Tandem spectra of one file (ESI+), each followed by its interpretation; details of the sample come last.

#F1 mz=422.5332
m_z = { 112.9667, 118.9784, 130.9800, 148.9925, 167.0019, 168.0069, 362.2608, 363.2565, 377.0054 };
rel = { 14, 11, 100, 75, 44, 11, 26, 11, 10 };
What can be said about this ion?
Likely inorganic or metal-containing ion. Observed at 5.3 min.

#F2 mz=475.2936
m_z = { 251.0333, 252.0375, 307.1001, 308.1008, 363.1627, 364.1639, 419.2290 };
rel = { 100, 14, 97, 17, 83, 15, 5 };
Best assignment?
Tentative composition C26H35N8O+. This ion alone may not settle the call. Much of the strong signal is not assigned to this ion. Observed at 5.7 min.

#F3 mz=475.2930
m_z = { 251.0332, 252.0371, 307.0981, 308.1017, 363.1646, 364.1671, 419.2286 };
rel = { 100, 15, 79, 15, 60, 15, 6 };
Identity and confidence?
Tentative composition C26H35N8O+. This ion alone may not settle the call. Observed at 5.7 min.

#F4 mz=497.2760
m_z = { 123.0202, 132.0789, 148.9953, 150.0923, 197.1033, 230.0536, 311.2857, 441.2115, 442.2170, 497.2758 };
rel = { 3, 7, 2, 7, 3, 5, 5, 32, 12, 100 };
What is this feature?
Tentative composition C26H34N8NaO+. A better scan would help confirm this. Observed at 5.7 min.
Peaks:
  132.0789: C7H11NNa+
  150.0923: C9H12NO+
  441.2115: C22H26N8NaO+ loss of C4H8
  497.2758: C26H34N8NaO+ precursor

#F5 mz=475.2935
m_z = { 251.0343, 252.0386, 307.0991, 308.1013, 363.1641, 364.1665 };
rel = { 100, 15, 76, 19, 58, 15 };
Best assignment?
Tentative composition C26H35N8O+. This ion alone may not settle the call. Observed at 5.7 min.

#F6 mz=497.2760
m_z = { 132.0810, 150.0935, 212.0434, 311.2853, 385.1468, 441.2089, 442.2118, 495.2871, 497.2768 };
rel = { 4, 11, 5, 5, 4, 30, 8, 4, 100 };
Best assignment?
Tentative composition C26H34N8NaO+. A better scan would help confirm this. Observed at 5.7 min.

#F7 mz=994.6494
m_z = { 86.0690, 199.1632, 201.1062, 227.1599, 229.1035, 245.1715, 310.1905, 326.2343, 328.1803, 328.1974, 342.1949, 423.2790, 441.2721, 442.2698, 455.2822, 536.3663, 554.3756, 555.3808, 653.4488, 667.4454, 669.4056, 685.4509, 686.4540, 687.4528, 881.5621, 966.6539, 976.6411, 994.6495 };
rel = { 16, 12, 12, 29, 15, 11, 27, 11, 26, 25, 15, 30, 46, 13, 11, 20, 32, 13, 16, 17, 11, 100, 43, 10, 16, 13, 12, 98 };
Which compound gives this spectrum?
Precursor loses CO to 966.6539. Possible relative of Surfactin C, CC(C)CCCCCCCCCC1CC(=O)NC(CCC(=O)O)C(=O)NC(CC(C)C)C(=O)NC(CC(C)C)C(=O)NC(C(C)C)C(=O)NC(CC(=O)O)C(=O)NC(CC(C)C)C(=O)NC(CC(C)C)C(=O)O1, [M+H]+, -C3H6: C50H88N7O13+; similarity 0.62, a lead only. Observed at 5.8 min.

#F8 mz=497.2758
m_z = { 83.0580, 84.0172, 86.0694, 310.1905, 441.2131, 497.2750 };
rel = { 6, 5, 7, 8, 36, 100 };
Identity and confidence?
Tentative composition C27H37N4O5+. A better scan would help confirm this. Observed at 5.8 min.
Peaks:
  310.1905: C19H24N3O+
  441.2131: C23H29N4O5+ loss of C4H8
  497.2750: C27H37N4O5+ precursor

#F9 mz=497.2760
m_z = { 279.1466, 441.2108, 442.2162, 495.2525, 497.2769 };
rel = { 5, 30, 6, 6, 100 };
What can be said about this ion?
Tentative composition C27H37N4O5+. A better scan would help confirm this. Observed at 5.9 min.

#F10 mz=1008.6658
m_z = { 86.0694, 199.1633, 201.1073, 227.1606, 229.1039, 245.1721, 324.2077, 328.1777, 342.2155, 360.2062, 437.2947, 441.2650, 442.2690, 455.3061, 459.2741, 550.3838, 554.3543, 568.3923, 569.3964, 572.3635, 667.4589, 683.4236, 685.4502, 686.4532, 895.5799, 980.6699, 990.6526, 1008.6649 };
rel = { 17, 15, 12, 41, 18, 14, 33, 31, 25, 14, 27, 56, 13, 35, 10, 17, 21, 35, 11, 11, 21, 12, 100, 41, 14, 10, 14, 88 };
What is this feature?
Precursor loses H2O to 990.6526, CO to 980.6699. Observed at 5.9 min.

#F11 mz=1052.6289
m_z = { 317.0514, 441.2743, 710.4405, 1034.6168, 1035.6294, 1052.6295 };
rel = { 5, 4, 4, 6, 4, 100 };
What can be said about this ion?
Tentative composition C54H90N3O17+. Observed at 6.0 min.
Possible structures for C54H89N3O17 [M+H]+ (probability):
  COC(=O)C1C(O)CC2(O)CC(O)CC(O)C(O)CCC(O)CC(O)CC(=O)OC(C)C(C)C(O)C(C)C=CC=CC=CC=CC=CC=CC=CC(OC3OC(C)C(O)C(N(CCCN)CCCN)C3O)CC1O2 40%
  not listed 60%
Peaks:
  317.0514: C12H13O10+
  441.2743: C26H37N2O4+
  710.4405: C42H62O9+•
  1034.6168: C54H88N3O16+ loss of H2O
  1052.6295: C54H90N3O17+ precursor

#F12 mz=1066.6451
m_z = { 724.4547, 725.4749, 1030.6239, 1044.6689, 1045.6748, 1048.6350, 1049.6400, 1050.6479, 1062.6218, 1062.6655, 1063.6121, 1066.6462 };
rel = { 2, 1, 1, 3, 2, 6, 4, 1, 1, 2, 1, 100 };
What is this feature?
Precursor loses H2O to 1048.6350, 2 H2O to 1030.6239. Observed at 6.1 min.

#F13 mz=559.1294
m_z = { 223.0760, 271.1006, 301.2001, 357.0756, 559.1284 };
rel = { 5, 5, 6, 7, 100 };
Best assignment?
Tentative composition C26H25ClN6NaO3S+. A better scan would help confirm this. Observed at 6.2 min.

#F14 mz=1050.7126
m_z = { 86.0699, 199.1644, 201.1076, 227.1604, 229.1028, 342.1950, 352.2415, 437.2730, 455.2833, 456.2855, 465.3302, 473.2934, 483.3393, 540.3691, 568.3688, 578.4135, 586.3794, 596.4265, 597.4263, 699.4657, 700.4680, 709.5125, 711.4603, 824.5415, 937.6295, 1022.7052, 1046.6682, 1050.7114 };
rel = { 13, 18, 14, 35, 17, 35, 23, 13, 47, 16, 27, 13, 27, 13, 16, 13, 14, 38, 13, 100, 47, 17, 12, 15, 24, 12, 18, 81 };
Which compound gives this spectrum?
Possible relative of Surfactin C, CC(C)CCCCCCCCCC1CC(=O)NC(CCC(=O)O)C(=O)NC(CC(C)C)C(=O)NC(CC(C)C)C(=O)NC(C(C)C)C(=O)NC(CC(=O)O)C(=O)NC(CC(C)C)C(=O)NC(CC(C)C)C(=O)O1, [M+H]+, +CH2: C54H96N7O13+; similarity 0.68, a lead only. Observed at 6.4 min.

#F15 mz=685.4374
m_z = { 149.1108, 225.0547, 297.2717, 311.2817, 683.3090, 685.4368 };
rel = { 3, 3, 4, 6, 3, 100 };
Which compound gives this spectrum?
Tentative composition C42H63NaO4P+. A better scan would help confirm this. Observed at 6.6 min.

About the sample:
Source: Micrococcus sp.
MS platform: impact HD
Medium: TSB
Material: culture extract of skin isolate
Extract: SPE HLB, 100% MeOH elution
Setting: human skin isolate
Study: Human Skin Microbiome Isolates
